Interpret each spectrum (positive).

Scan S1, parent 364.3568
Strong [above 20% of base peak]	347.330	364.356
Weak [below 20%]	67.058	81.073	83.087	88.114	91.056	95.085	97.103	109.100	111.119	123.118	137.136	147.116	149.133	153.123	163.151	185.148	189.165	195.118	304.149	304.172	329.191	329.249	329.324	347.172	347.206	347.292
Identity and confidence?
Ion formula probably C24H46NO+. It comes off at 283 s.

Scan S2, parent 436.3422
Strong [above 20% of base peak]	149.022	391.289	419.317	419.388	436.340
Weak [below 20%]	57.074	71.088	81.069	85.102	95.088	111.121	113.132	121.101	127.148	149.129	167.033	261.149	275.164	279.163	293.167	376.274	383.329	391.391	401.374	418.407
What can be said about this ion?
C26H46NO4+; most likely C26H42O4 as [M+NH4]+. No structure assigned. Likely class: Benzene and substituted derivatives. This scan alone may not settle the call. (p = 0.88). It comes off at 288 s.
Ranked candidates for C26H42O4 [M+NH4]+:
  Diisononyl phthalate, CC(C)CCCCCCOC(=O)c1ccccc1C(=O)OCCCCCCC(C)C, p=0.30
  Dinonyl phthalate, CCCCCCCCCOC(=O)c1ccccc1C(=O)OCCCCCCCCC, p=0.14
  Octyl decyl phthalate, CCCCCCCCCCOC(=O)c1ccccc1C(=O)OCCCCCCCC, p=0.10
  bis(3,5,5-trimethylhexyl) benzene-1,4-dicarboxylate, CC(CCOC(=O)c1ccc(C(=O)OCCC(C)CC(C)(C)C)cc1)CC(C)(C)C, p=0.04
  bis(3,5,5-trimethylhexyl) benzene-1,3-dicarboxylate, CC(CCOC(=O)c1cccc(C(=O)OCCC(C)CC(C)(C)C)c1)CC(C)(C)C, p=0.03
  not listed, p=0.39
Assigned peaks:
  436.340 C26H46NO4+ (precursor)
  419.317 C26H43O4+ (NH3 lost)
  167.033 C8H7O4+
  149.022 C8H5O3+
  127.148 C9H19+
  113.132 C8H17+

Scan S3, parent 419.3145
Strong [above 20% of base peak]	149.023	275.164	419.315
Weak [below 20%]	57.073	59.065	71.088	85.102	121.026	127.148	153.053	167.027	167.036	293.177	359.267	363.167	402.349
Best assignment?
[M+H]+ of C26H42O4; probably Diisononyl phthalate, CC(C)CCCCCCOC(=O)c1ccccc1C(=O)OCCCCCCC(C)C or a near isomer. Likely class: Benzene and substituted derivatives. (p = 0.88). It comes off at 290 s.
Ranked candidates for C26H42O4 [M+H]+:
  Diisononyl phthalate, CC(C)CCCCCCOC(=O)c1ccccc1C(=O)OCCCCCCC(C)C, p=0.43
  Bis(3,5,5-trimethylhexyl) phthalate, CC(CCOC(=O)c1ccccc1C(=O)OCCC(C)CC(C)(C)C)CC(C)(C)C, p=0.08
  not listed, p=0.49
Assigned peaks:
  419.315 C26H43O4+ (precursor)
  275.164 C17H23O3+
  149.023 C8H5O3+
  127.148 C9H19+
  85.102 C6H13+

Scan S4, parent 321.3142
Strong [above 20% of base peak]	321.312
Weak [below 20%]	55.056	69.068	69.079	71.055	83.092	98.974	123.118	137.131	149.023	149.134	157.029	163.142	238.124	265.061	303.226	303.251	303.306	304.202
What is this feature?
Ion formula C22H41O+; adduct and structure open. It comes off at 279 s.

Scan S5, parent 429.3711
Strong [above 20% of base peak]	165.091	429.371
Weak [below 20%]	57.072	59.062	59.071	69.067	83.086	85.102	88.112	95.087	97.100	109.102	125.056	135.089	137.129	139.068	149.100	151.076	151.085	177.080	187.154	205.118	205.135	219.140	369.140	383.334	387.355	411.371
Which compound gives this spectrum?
Ion formula C29H49O2+; adduct and structure open. It comes off at 292 s.

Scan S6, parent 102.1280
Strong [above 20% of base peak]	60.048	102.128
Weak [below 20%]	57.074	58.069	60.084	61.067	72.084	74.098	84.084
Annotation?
Ion formula probably C6H16N+. May be an in-source fragment. Some main peaks are unassigned, so the spectrum may be mixed. It comes off at 290 s.

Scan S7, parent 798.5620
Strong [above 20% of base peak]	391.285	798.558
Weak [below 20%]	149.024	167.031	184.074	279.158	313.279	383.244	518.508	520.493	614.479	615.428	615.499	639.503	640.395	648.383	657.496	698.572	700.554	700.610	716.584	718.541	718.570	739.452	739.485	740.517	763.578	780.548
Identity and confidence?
C44H81NO9P+; most likely C44H80NO9P as [M+H]+. No structure assigned. Likely class: Glycerophospholipids. (p = 0.82). It comes off at 291 s.
Assigned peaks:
  798.558 C44H81NO9P+ (precursor)
  780.548 C44H79NO8P+ (H2O lost)
  740.517 C41H75NO8P+ (C3H6O lost)
  739.485 C41H72O9P+ (C3H9N lost)
  718.541 C39H77NO8P+ (C5H4O lost)
  716.584 C44H78NO6+ (H3O3P lost)
  700.554 C43H74NO6+ (CH7O3P lost)
  698.572 C44H76NO5+ (H5O4P lost)
  640.395 C34H59NO8P+
  615.499 C39H67O5+
  391.285 C24H39O4+
  279.158 C16H23O4+
  184.074 C5H15NO4P+
  149.024 C8H5O3+

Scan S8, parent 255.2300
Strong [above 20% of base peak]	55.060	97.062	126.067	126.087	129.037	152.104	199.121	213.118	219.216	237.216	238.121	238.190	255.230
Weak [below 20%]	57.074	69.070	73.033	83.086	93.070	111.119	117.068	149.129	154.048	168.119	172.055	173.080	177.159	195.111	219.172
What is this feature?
Ion formula probably C16H31O2+. This scan alone may not settle the call. It comes off at 290 s.

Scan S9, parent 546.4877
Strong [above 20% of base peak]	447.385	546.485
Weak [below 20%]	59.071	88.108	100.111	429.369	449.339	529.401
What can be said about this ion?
Ranked ion formulas (unconfirmed): C35H64NO3+ 0.19. It comes off at 288 s.

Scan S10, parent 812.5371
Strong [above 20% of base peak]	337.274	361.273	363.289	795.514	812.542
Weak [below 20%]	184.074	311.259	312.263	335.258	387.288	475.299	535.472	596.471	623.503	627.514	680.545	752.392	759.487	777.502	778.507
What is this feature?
Ion formula probably C44H79NO10P+. This scan alone may not settle the call. (p = 0.51). It comes off at 278 s.
Assigned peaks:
  812.542 C44H79NO10P+ (precursor)
  795.514 C44H76O10P+ (NH3 lost)
  777.502 C44H74O9P+ (H2O + NH3 lost)
  535.472 C34H63O4+
  387.288 C25H39O3+
  363.289 C23H39O3+
  361.273 C23H37O3+
  337.274 C21H37O3+
  335.258 C21H35O3+
  311.259 C19H35O3+

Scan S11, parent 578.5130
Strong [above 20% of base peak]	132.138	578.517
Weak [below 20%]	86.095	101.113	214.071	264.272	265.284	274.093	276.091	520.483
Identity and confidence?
Low-mass fragments fit 132.138 C7H18NO+. Ranked ion formulas (unconfirmed): C36H68NO4+ 0.72. It comes off at 288 s.

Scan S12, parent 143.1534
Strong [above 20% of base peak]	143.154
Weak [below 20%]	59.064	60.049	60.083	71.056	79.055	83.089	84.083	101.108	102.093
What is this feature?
Ion formula probably C8H19N2+. The call may need more than this one scan. It comes off at 282 s.

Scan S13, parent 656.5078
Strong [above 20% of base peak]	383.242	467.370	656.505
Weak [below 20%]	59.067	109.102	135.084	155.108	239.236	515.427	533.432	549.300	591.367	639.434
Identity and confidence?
Ion formula probably C37H70NO8+. It comes off at 288 s.
Assigned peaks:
  656.505 C37H70NO8+ (precursor)
  467.370 C28H51O5+
  383.242 C21H35O6+

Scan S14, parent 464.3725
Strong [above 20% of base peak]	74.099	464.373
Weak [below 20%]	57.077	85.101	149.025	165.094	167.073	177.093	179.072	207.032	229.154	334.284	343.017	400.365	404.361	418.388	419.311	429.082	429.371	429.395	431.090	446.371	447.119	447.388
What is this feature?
Ion formula probably C28H50NO4+. This scan alone may not settle the call. It comes off at 285 s.

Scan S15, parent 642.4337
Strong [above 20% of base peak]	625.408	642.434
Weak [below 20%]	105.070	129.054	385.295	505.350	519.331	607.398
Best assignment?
Ion formula probably C38H60NO7+. (p = 0.51). It comes off at 293 s.
Ranked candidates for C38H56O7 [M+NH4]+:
  CCCCCCCCCCCCCCCC(=O)OCC(O)C1OC(c2ccc(C)cc2)OC2COC(c3ccc(C)cc3)OC21 (in silico), p=0.10
  not listed, p=0.90
Assigned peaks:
  642.434 C38H60NO7+ (precursor)
  625.408 C38H57O7+ (NH3 lost)
  505.350 C30H49O6+
  385.295 C22H41O5+
  105.070 C8H9+

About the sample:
Organism: Homo sapiens
Strain: GSC 8-11
Material: cultured cells
Genotype: ACADM knockdown (shACADM6)
Study: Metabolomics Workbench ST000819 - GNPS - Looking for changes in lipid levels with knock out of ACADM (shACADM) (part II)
